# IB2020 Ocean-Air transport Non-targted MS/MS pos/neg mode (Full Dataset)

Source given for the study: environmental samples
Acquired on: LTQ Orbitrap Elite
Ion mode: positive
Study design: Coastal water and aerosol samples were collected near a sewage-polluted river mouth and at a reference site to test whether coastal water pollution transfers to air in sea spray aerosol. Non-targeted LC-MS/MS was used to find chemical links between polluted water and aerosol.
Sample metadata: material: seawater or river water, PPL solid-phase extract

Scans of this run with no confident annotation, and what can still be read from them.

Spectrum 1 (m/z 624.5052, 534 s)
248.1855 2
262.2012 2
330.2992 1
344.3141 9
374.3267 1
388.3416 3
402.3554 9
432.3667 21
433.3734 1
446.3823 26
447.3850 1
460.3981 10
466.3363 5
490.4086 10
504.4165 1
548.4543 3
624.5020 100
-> Candidate ion formulas, none certain: C33H70NO9+, score 0.47.

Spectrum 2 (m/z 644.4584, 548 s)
73.0643 43 C4H9O+
117.0541 5 C5H9O3+
131.0697 20 C6H11O3+
145.0852 100 C7H13O3+
-> Ion C31H66NO12+, likely [M+NH4]+ of C31H62O12; structure open.

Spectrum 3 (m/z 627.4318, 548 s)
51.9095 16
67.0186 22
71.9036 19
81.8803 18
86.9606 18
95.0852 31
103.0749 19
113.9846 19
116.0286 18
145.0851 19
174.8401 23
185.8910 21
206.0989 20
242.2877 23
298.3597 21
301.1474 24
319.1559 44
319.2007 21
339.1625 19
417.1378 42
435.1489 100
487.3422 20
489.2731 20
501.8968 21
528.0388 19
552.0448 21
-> Ion formula probably C31H63O12+. This ion alone may not settle the call.
